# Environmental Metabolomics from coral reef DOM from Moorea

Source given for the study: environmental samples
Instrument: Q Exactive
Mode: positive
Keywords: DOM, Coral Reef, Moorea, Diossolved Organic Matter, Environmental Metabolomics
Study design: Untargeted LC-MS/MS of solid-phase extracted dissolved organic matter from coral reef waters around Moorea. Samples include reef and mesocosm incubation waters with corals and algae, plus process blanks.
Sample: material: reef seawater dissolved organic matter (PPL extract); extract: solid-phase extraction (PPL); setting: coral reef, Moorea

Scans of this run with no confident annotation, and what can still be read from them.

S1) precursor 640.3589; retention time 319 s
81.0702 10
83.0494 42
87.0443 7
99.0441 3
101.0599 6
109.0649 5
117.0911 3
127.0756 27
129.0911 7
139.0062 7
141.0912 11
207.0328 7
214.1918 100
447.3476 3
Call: Tentative composition C26H58NO14S+.

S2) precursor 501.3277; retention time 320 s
75.0444 6 C3H7O2+
81.0702 20 C6H9+
83.0494 100 C5H7O+
85.0650 8 C5H9O+
87.0443 24 C4H7O2+
99.0442 9 C5H7O2+
101.0599 16 C5H9O2+
109.0650 8 C7H9O+
127.0755 49 C7H11O2+
129.0912 15 C7H13O2+
141.0912 20 C8H13O2+
157.0863 6 C8H13O3+
159.1018 11 C8H15O3+
447.3469 6
Call: Tentative composition C23H49O11+. This ion alone may not settle the call.

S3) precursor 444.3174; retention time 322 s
81.0701 18 C6H9+
83.0494 100 C5H7O+
85.0650 8 C5H9O+
87.0442 26 C4H7O2+
99.0442 11 C5H7O2+
101.0599 19 C5H9O2+
109.0649 7 C7H9O+
127.0755 60 C7H11O2+
129.0911 21 C7H13O2+
141.0911 29 C8H13O2+
159.1019 15 C8H15O3+
217.1435 8 C11H21O4+
293.1959 9
427.2912 24 C20H43O9+
Call: [M+NH4]+ of C20H42O9; a weak lead is CC(O)COCC(COCC(C)O)(COCC(C)O)COCC(C)OCC(C)O or something close to it. Likely class: Organooxygen compounds.
Structure candidates for C20H42O9 [M+NH4]+, most likely first: CC(O)COCC(COCC(C)O)(COCC(C)O)COCC(C)OCC(C)O (33%); CC(O)COCC(CO)(COCC(C)OCC(C)O)COCC(C)OCC(C)O (14%); not listed (53%)

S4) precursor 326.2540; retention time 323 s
97.0648 1
99.0806 4
101.0963 3
115.0755 8 C6H11O2+
117.0912 100 C6H13O2+
157.1225 2
175.1331 36 C9H19O3+
193.1437 6 C9H21O4+
233.1751 6 C12H25O4+
251.1856 2
291.1225 2
294.1339 1
309.1340 2
309.2271 38 C15H33O6+
Call: [M+NH4]+ of C15H32O6; a weak lead is PPG (5), CC(O)COC(C)COC(C)COC(C)COC(C)CO or something close to it. Likely class: Organooxygen compounds.
Structure candidates for C15H32O6 [M+NH4]+, most likely first: PPG (5), CC(O)COC(C)COC(C)COC(C)COC(C)CO (33%); OCCCOCCCOCCCOCCCOCCCO (22%); CC(O)COCC(C)OCC(C)OCC(C)OCC(C)O (in silico) (6%); CC(O)COC(C)COCC(C)OCC(C)OCC(C)O (4%); CC(O)COCC(C)OC(C)COCC(C)OC(C)CO (3%); not listed (32%)

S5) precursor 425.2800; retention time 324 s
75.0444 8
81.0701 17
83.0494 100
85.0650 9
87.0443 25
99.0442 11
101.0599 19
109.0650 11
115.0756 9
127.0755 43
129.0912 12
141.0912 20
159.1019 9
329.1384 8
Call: Low-mass fragments fit 159.1019 C8H15O3+, 141.0912 C8H13O2+, 129.0912 C7H13O2+, 127.0755 C7H11O2+, 115.0756 C6H11O2+, 109.0650 C7H9O+, 101.0599 C5H9O2+, 99.0442 C5H7O2+, 87.0443 C4H7O2+, 85.0650 C5H9O+, 83.0494 C5H7O+, 81.0701 C6H9+, 75.0444 C3H7O2+.

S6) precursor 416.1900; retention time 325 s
87.0443 45 C4H7O2+
99.0442 100 C5H7O2+
100.0475 29
117.0548 84 C5H9O3+
118.0582 28
119.0590 24
274.2170 24
303.1226 28 C17H19O5+
321.1339 27 C17H21O6+
335.1495 23 C18H23O6+
349.1291 27 C18H21O7+
367.1400 23 C18H23O8+
381.1549 37 C19H25O8+
398.2701 39
Call: Tentative composition C19H30NO9+. A better scan would help confirm this.

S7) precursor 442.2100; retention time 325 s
81.0702 22 C6H9+
83.0494 100 C5H7O+
87.0443 22 C4H7O2+
99.0441 24 C5H7O2+
115.0755 25 C6H11O2+
127.0755 56 C7H11O2+
141.0910 26 C8H13O2+
329.1387 21 C19H21O5+
347.1496 22 C19H23O6+
379.1392 22 C19H23O8+
389.1631 24
407.1329 32
407.1713 32 C21H27O8+
425.2736 42
Call: C21H32NO9+; most likely C21H28O9 as [M+NH4]+. No structure assigned. A better scan would help confirm this.

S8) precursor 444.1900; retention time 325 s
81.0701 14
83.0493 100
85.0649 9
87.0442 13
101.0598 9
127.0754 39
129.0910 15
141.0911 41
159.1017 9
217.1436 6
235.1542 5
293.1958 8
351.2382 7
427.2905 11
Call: Low-mass fragments fit 159.1017 C8H15O3+, 141.0911 C8H13O2+, 129.0910 C7H13O2+, 127.0754 C7H11O2+, 101.0598 C5H9O2+, 87.0442 C4H7O2+, 85.0649 C5H9O+, 83.0493 C5H7O+, 81.0701 C6H9+. Tentative formulas, best first: C19H31N3O7P+ (score 0.45, explains 89%).

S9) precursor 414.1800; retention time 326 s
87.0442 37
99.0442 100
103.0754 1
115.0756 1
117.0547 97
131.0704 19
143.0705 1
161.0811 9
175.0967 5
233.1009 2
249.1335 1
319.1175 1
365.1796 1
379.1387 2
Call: Likely metal adduct ion. A better scan would help confirm this.

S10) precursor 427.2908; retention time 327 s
81.0702 17 C6H9+
83.0494 100 C5H7O+
85.0650 8 C5H9O+
87.0442 23 C4H7O2+
99.0442 10 C5H7O2+
101.0599 16 C5H9O2+
109.0650 6 C7H9O+
117.0911 5 C6H13O2+
127.0755 44 C7H11O2+
129.0911 16 C7H13O2+
141.0911 23 C8H13O2+
159.1018 13 C8H15O3+
217.1438 5 C11H21O4+
427.2914 5 C20H43O9+ (precursor)
Call: C20H43O9+; most likely C20H42O9 as [M+H]+. No structure assigned.
Structure candidates for C20H42O9 [M+H]+, most likely first: CC(O)COCC(COCC(C)O)(COCC(C)O)COCC(C)OCC(C)O (44%); CC(O)COCC(CO)(COCC(C)OCC(C)O)COCC(C)OCC(C)O (18%); not listed (38%)

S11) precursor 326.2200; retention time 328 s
99.0805 4 C6H11O+
101.0962 3
115.0755 10 C6H11O2+
117.0911 100 C6H13O2+
127.0755 19 C7H11O2+
145.0861 2
157.1226 2
175.1331 35 C9H19O3+
189.1124 1
193.1436 4
233.1750 7 C12H25O4+
251.1854 1
277.1646 1
309.2269 34
Call: C14H32NO7+; most likely C14H28O7 as [M+NH4]+. No structure assigned.

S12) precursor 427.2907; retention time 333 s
81.0701 19 C6H9+
83.0494 100 C5H7O+
85.0650 7 C5H9O+
87.0442 27 C4H7O2+
99.0442 12 C5H7O2+
101.0598 18 C5H9O2+
109.0649 6 C7H9O+
117.0911 6 C6H13O2+
127.0755 50 C7H11O2+
129.0911 17 C7H13O2+
141.0911 19 C8H13O2+
159.1018 14 C8H15O3+
217.1437 6 C11H21O4+
427.2913 6 C20H43O9+ (precursor)
Call: C20H43O9+; most likely C20H42O9 as [M+H]+. No structure assigned.
Structure candidates for C20H42O9 [M+H]+, most likely first: CC(O)COCC(COCC(C)O)(COCC(C)O)COCC(C)OCC(C)O (44%); CC(O)COCC(CO)(COCC(C)OCC(C)O)COCC(C)OCC(C)O (18%); not listed (38%)

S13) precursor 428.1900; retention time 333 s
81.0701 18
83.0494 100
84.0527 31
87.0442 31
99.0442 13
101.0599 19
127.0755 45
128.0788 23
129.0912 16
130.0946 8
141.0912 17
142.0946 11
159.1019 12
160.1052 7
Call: Low-mass fragments fit 159.1019 C8H15O3+, 141.0912 C8H13O2+, 129.0912 C7H13O2+, 127.0755 C7H11O2+, 101.0599 C5H9O2+, 99.0442 C5H7O2+, 87.0442 C4H7O2+, 83.0494 C5H7O+, 81.0701 C6H9+.

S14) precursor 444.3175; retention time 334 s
81.0702 16 C6H9+
83.0494 100 C5H7O+
87.0443 25 C4H7O2+
89.0599 10 C4H9O2+
99.0443 11 C5H7O2+
101.0599 19 C5H9O2+
117.0548 13 C5H9O3+
117.0912 10 C6H13O2+
127.0756 53 C7H11O2+
129.0912 19 C7H13O2+
141.0912 25 C8H13O2+
159.1019 17 C8H15O3+
293.1959 12
427.2927 23 C20H43O9+
Call: [M+NH4]+ of C20H42O9; a weak lead is CC(O)COCC(COCC(C)O)(COCC(C)O)COCC(C)OCC(C)O or something close to it. Likely class: Organooxygen compounds.
Structure candidates for C20H42O9 [M+NH4]+, most likely first: CC(O)COCC(COCC(C)O)(COCC(C)O)COCC(C)OCC(C)O (33%); CC(O)COCC(CO)(COCC(C)OCC(C)O)COCC(C)OCC(C)O (14%); not listed (53%)

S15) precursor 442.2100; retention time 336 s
83.0494 100 C5H7O+
87.0443 24 C4H7O2+
127.0755 45 C7H11O2+
141.0911 36 C8H13O2+
329.1388 32 C19H21O5+
347.1127 25 C18H19O7+
347.1497 32 C19H23O6+
361.1655 25 C20H25O6+
375.1472 25
389.1616 28 C21H25O7+
393.1618 23
407.1327 32
407.1713 38 C21H27O8+
425.2722 26
Call: Tentative composition C21H32NO9+. A better scan would help confirm this.

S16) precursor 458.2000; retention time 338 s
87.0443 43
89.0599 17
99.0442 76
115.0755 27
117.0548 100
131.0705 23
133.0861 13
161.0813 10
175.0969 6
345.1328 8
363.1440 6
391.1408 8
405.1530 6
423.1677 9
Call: Low-mass fragments fit 133.0861 C6H13O3+, 131.0705 C6H11O3+, 117.0548 C5H9O3+, 115.0755 C6H11O2+, 99.0442 C5H7O2+, 89.0599 C4H9O2+, 87.0443 C4H7O2+. Often a marker: 89.0599 (polyethylene glycol unit); isomers are possible. Tentative formulas, best first: C25H32NO5S+ (score 0.45, explains 86%); C19H33NNaO10+ (score 0.25, explains 86%).

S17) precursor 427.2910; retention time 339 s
81.0702 17 C6H9+
83.0494 100 C5H7O+
85.0650 8 C5H9O+
87.0443 23 C4H7O2+
99.0443 13 C5H7O2+
101.0599 19 C5H9O2+
109.0650 7 C7H9O+
117.0912 9 C6H13O2+
127.0756 45 C7H11O2+
129.0911 15 C7H13O2+
141.0912 22 C8H13O2+
159.1019 17 C8H15O3+
177.1126 7 C8H17O4+
293.1959 6 C14H29O6+
Call: C20H43O9+; most likely C20H42O9 as [M+H]+. No structure assigned.
Structure candidates for C20H42O9 [M+H]+, most likely first: CC(O)COCC(COCC(C)O)(COCC(C)O)COCC(C)OCC(C)O (44%); CC(O)COCC(CO)(COCC(C)OCC(C)O)COCC(C)OCC(C)O (18%); not listed (38%)

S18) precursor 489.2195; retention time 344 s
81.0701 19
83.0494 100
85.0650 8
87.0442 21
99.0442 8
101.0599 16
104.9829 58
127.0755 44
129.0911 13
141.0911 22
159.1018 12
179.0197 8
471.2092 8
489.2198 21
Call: Tentative formulas, best first: C20H41O9S2+ (score 0.73, explains 97%). If right, neutral C20H40O9S2, [M+H]+. If C20H41O9S2+: peaks explained: 471.2092 C20H39O8S2+, 159.1018 C8H15O3+, 141.0911 C8H13O2+, 129.0911 C7H13O2+, 127.0755 C7H11O2+, 101.0599 C5H9O2+, 99.0442 C5H7O2+, 87.0442 C4H7O2+, 85.0650 C5H9O+, 83.0494 C5H7O+, 81.0701 C6H9+.

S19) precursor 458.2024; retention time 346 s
285.1123 52
299.1279 49 C18H19O4+
303.1228 57
317.1389 58 C18H21O5+
327.1229 49 C19H19O5+
345.1339 82 C19H21O6+
363.1446 91 C19H23O7+
373.1287 60 C20H21O7+
377.1621 54
391.1395 97 C20H23O8+
405.1525 82
409.1528 79
423.1682 100
447.3468 49
Call: C21H32NO10+; most likely C21H28O10 as [M+NH4]+. No structure assigned.

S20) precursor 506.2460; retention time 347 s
81.0701 20 C6H9+
83.0494 100 C5H7O+
87.0442 22 C4H7O2+
101.0598 15 C5H9O2+
104.9829 61
127.0755 56 C7H11O2+
129.0911 16 C7H13O2+
141.0911 25 C8H13O2+
159.1018 14 C8H15O3+
179.0197 12
235.1542 9
311.2065 10 C14H31O7+
471.2090 36 C20H39O8S2+
489.2195 33 C20H41O9S2+
Call: Tentative composition C20H44NO9S2+.

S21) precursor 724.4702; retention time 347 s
81.0702 6 C6H9+
87.0442 17 C4H7O2+
89.0599 100 C4H9O2+
99.0806 15 C6H11O+
113.0960 4 C7H13O+
131.0706 4 C6H11O3+
133.0861 80 C6H13O3+
143.1069 8 C8H15O2+
177.1123 20 C8H17O4+
187.1332 4
195.1229 3
231.1597 7 C12H23O4+
239.1491 3
447.3473 4
Call: C32H70NO16+; most likely C32H66O16 as [M+NH4]+. No structure assigned. Likely class: Organooxygen compounds.

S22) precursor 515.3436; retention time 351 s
75.0444 29 C3H7O2+
83.0494 34 C5H7O+
97.0650 14 C6H9O+
113.0598 14 C6H9O2+
115.0755 42 C6H11O2+
117.0912 100 C6H13O2+
127.0756 21 C7H11O2+
129.0549 13 C6H9O3+
131.0706 16 C6H11O3+
133.0862 27 C6H13O3+
149.0810 13 C6H13O4+
175.1332 25 C9H19O3+
207.1230 15 C9H19O5+
447.3477 16
Call: Tentative composition C24H51O11+.

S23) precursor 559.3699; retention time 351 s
81.0702 23 C6H9+
83.0494 100 C5H7O+
85.0650 8 C5H9O+
87.0443 23 C4H7O2+
99.0442 8 C5H7O2+
101.0598 14 C5H9O2+
109.0648 9 C7H9O+
115.0755 8 C6H11O2+
117.0911 10 C6H13O2+
127.0755 54 C7H11O2+
129.0912 14 C7H13O2+
141.0912 25 C8H13O2+
159.1017 12 C8H15O3+
217.1437 7 C11H21O4+
Call: Tentative composition C26H55O12+. This ion alone may not settle the call.

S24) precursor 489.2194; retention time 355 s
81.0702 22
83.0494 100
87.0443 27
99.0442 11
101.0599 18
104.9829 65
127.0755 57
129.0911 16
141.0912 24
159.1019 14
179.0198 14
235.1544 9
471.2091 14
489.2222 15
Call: Neutral losses: H2O to 471.2091. Tentative formulas, best first: C20H41O9S2+ (score 0.73, explains 100%). If right, neutral C20H40O9S2, [M+H]+. If C20H41O9S2+: fragments: 471.2091 C20H39O8S2+, 159.1019 C8H15O3+, 141.0912 C8H13O2+, 129.0911 C7H13O2+, 127.0755 C7H11O2+, 101.0599 C5H9O2+, 99.0442 C5H7O2+, 87.0443 C4H7O2+, 83.0494 C5H7O+, 81.0702 C6H9+.

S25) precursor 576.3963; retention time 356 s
81.0702 20 C6H9+
83.0494 100 C5H7O+
87.0443 26 C4H7O2+
99.0441 10 C5H7O2+
101.0599 15 C5H9O2+
109.0651 10 C7H9O+
115.0755 9 C6H11O2+
117.0912 14 C6H13O2+
127.0755 68 C7H11O2+
129.0911 16 C7H13O2+
141.0912 29 C8H13O2+
157.0865 8 C8H13O3+
159.1021 11 C8H15O3+
559.3710 16 C26H55O12+
Call: C26H58NO12+; most likely C26H54O12 as [M+NH4]+. No structure assigned.

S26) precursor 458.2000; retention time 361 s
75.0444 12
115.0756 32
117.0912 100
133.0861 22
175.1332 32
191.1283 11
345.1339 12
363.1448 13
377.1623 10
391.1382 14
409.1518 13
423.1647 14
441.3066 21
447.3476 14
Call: Low-mass fragments fit 133.0861 C6H13O3+, 117.0912 C6H13O2+, 115.0756 C6H11O2+, 75.0444 C3H7O2+. Often a marker: 133.0861 (polyethylene glycol unit); isomers are possible. Tentative formulas, best first: C19H33NNaO10+ (score 0.17, explains 77%).

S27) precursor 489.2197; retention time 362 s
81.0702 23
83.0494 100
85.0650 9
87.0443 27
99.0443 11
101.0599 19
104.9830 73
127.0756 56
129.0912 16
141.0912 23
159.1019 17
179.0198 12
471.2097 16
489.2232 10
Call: Neutral losses: H2O to 471.2097. Tentative formulas, best first: C20H41O9S2+ (score 0.73, explains 97%). If right, neutral C20H40O9S2, [M+H]+. If C20H41O9S2+: peaks explained: 471.2097 C20H39O8S2+, 159.1019 C8H15O3+, 141.0912 C8H13O2+, 129.0912 C7H13O2+, 127.0756 C7H11O2+, 101.0599 C5H9O2+, 99.0443 C5H7O2+, 87.0443 C4H7O2+, 85.0650 C5H9O+, 83.0494 C5H7O+, 81.0702 C6H9+.

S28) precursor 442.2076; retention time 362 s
89.0599 53 C4H9O2+
117.0548 99 C5H9O3+
287.1281 46
301.1439 48 C18H21O4+
315.1228 54 C18H19O5+
329.1388 75 C19H21O5+
347.1498 84 C19H23O6+
357.1339 47 C20H21O6+
361.1660 45 C20H25O6+
375.1460 68 C20H23O7+
389.1588 58 C21H25O7+
393.1586 67
407.1741 100
425.1891 43
Call: C21H32NO9+; most likely C21H28O9 as [M+NH4]+. No structure assigned.

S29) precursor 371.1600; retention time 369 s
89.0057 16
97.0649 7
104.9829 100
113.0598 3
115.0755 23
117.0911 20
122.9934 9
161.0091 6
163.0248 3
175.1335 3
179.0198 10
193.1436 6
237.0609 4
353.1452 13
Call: Low-mass fragments fit 117.0911 C6H13O2+, 115.0755 C6H11O2+, 97.0649 C6H9O+.
